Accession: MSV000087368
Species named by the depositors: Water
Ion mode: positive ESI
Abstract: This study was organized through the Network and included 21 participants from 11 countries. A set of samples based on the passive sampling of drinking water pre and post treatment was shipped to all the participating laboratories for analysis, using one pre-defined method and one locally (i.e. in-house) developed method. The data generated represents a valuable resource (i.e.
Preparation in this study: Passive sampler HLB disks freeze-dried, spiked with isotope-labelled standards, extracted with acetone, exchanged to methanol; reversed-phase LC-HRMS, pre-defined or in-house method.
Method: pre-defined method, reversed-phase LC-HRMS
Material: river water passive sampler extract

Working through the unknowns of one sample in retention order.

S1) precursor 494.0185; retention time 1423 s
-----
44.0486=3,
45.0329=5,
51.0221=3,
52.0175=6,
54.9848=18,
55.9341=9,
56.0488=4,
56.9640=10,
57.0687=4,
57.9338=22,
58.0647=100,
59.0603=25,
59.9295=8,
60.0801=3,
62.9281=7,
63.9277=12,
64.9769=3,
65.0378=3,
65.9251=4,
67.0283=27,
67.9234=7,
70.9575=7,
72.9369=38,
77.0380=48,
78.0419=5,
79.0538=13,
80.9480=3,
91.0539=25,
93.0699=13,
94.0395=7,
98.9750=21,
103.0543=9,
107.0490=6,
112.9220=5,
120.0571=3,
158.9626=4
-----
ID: Reads as inorganic or metal-containing ion. This scan alone may not settle the call. (p = 0.73)

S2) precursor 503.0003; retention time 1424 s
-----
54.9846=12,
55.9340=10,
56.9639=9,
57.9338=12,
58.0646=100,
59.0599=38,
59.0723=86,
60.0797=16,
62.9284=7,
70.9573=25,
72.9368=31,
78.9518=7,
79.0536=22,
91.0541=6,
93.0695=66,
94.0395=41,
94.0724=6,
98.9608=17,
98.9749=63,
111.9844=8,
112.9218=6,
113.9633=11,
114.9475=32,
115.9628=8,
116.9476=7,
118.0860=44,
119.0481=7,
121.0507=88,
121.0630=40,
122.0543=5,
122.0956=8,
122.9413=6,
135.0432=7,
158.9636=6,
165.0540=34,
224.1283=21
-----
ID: Small ions: 118.0860 C5H12NO2+, 93.0695 C7H9+, 91.0541 C7H7+. No formula scored well. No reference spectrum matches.

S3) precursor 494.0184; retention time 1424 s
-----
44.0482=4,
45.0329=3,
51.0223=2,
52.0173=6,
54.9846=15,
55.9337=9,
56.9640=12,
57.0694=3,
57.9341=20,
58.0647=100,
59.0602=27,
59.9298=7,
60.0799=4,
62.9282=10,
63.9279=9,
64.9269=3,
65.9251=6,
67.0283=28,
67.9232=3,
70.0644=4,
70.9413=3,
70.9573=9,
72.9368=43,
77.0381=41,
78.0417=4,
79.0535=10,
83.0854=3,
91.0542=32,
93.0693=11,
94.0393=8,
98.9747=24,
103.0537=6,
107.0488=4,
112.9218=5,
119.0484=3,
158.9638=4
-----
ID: Reads as inorganic or metal-containing ion. This scan alone may not settle the call. (p = 0.68)

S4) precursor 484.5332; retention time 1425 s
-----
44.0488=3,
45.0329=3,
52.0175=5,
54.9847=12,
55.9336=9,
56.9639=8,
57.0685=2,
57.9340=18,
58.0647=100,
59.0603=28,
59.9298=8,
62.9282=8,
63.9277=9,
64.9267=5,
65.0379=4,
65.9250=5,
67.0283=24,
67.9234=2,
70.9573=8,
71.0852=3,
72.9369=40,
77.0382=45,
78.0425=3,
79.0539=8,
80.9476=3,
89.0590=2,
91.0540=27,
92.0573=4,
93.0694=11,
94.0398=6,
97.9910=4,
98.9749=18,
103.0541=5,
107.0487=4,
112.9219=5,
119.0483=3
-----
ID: Small ions: 94.0398 C4H4N3+, 91.0540 C7H7+, 79.0539 C6H7+, 77.0382 C6H5+, 59.0603 C2H7N2+, 58.0647 C3H8N+. Commonly read as 91.0540 (benzyl or tropylium), though other structures fit. No formula scored well. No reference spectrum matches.

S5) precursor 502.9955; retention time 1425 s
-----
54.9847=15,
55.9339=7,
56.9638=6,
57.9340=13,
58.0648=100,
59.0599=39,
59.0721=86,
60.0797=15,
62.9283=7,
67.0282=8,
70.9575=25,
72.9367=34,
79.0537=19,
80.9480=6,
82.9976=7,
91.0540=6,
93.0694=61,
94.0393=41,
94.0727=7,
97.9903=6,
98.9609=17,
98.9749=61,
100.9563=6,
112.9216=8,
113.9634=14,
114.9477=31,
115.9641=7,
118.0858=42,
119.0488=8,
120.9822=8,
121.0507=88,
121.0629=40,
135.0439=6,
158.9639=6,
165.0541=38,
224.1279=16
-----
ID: Reads as inorganic or metal-containing ion. This scan alone may not settle the call. (p = 0.57)

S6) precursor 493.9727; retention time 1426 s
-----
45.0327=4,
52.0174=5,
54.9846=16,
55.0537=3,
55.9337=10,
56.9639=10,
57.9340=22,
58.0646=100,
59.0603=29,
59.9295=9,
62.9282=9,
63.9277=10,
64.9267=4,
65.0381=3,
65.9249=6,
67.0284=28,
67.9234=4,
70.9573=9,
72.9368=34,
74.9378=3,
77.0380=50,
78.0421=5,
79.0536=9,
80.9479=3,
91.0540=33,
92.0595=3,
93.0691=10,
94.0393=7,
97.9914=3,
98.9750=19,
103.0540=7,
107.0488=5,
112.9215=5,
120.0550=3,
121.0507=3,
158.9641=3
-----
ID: Small ions: 103.0540 C8H7+, 91.0540 C7H7+, 59.0603 C2H7N2+. Commonly read as 91.0540 (benzyl or tropylium), though other structures fit. No formula scored well. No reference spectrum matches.

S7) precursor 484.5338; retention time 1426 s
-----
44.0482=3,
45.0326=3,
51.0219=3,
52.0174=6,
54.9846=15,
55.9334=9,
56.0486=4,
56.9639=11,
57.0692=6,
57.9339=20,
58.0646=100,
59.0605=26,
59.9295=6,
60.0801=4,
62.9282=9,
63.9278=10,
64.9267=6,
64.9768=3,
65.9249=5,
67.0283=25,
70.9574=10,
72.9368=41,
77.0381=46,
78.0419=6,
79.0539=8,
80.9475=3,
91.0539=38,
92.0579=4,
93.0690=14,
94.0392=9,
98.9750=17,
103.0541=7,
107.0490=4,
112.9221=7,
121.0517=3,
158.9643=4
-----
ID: Small ions: 103.0541 C8H7+, 91.0539 C7H7+, 79.0539 C6H7+, 59.0605 C2H7N2+. Commonly read as 91.0539 (benzyl or tropylium), though other structures fit. No formula scored well. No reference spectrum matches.

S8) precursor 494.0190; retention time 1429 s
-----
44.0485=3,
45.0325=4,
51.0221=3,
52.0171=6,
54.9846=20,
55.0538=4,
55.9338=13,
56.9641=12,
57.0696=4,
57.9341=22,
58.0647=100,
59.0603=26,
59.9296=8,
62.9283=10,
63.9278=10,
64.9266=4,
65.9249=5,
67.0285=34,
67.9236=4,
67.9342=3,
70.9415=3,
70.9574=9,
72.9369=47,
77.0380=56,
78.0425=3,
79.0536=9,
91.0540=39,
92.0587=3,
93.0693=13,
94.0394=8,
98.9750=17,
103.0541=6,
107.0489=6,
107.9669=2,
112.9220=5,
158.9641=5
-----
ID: Reads as inorganic or metal-containing ion. This scan alone may not settle the call. (p = 0.78)

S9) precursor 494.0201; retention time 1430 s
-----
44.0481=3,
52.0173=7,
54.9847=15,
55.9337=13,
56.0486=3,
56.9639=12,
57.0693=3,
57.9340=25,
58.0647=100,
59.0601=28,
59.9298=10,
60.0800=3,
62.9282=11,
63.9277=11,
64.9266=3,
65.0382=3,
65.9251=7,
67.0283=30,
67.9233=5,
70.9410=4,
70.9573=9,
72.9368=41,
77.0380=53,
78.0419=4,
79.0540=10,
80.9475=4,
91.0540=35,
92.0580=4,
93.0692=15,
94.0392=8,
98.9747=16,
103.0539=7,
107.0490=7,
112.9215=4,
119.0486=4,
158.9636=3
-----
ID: Reads as inorganic or metal-containing ion. This scan alone may not settle the call. (p = 0.78)

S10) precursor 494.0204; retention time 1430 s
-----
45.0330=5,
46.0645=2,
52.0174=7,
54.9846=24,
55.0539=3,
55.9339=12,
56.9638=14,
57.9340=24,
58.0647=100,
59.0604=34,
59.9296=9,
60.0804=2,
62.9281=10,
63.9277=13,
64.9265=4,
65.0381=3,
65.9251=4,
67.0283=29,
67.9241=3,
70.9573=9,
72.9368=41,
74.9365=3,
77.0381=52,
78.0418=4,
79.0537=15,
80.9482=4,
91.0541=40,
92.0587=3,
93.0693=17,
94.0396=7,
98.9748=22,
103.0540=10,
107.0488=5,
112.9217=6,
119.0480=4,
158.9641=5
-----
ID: Reads as inorganic or metal-containing ion. This scan alone may not settle the call. (p = 0.75)

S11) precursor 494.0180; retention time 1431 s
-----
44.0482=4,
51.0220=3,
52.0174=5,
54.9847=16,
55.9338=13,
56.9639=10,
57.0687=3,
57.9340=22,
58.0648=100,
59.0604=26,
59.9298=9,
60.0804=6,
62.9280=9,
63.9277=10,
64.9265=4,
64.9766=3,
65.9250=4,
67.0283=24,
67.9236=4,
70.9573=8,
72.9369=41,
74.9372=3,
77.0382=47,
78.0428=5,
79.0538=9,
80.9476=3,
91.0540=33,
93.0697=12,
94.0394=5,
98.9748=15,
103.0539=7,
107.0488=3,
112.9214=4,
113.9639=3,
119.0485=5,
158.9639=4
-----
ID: Reads as inorganic or metal-containing ion. This scan alone may not settle the call. (p = 0.57)

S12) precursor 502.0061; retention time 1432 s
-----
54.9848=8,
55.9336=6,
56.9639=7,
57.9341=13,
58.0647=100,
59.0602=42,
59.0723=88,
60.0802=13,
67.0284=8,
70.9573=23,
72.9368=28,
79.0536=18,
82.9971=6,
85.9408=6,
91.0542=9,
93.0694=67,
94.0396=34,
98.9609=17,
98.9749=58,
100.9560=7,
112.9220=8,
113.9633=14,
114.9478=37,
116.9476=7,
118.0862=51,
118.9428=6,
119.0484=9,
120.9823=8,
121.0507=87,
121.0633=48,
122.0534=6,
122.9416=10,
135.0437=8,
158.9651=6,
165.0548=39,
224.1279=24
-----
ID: Reads as inorganic or metal-containing ion. This scan alone may not settle the call. (p = 0.78)

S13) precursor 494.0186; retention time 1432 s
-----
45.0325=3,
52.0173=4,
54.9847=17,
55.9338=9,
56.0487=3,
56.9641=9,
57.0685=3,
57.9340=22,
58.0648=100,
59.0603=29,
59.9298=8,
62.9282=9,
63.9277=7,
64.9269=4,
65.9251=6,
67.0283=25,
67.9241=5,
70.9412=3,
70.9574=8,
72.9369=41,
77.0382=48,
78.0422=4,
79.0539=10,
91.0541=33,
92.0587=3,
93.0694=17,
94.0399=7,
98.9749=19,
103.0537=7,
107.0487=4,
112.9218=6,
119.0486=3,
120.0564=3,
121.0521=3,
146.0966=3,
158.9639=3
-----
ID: Reads as inorganic or metal-containing ion. This scan alone may not settle the call. (p = 0.71)

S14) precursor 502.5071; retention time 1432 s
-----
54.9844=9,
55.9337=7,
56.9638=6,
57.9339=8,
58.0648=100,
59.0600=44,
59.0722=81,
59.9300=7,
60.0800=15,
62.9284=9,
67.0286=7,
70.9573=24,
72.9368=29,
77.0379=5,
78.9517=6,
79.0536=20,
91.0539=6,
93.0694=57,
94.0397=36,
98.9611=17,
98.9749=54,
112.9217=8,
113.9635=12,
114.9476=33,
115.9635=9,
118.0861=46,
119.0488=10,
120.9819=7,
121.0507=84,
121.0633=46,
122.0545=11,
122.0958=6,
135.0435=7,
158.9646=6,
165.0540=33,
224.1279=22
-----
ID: Small ions: 119.0488 C8H7O+, 118.0861 C5H12NO2+, 94.0397 C4H4N3+, 91.0539 C7H7+, 59.0600 C2H7N2+, 58.0648 C3H8N+. No formula scored well. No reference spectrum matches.

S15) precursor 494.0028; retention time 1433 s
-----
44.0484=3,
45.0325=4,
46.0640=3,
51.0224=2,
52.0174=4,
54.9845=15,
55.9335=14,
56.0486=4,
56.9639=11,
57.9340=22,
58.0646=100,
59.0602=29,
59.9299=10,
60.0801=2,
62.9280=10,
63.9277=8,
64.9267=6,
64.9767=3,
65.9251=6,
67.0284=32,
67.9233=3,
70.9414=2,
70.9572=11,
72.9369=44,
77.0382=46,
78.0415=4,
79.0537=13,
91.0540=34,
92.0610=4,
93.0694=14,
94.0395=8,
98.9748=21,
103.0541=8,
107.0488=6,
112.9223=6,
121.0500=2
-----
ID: Small ions: 107.0488 C7H7O+, 103.0541 C8H7+, 91.0540 C7H7+, 77.0382 C6H5+, 59.0602 C2H7N2+. Commonly read as 91.0540 (benzyl or tropylium), though other structures fit. No formula scored well. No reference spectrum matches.

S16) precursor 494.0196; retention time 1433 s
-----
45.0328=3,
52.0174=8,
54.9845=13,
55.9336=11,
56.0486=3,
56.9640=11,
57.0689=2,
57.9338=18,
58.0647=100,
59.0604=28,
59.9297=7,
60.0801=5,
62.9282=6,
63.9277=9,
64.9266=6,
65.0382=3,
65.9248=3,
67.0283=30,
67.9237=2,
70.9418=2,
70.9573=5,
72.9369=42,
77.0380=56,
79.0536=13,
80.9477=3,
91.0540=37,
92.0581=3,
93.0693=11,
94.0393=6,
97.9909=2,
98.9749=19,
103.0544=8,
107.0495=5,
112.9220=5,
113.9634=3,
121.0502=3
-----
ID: Small ions: 103.0544 C8H7+, 91.0540 C7H7+, 59.0604 C2H7N2+. Commonly read as 91.0540 (benzyl or tropylium), though other structures fit. No formula scored well. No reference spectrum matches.
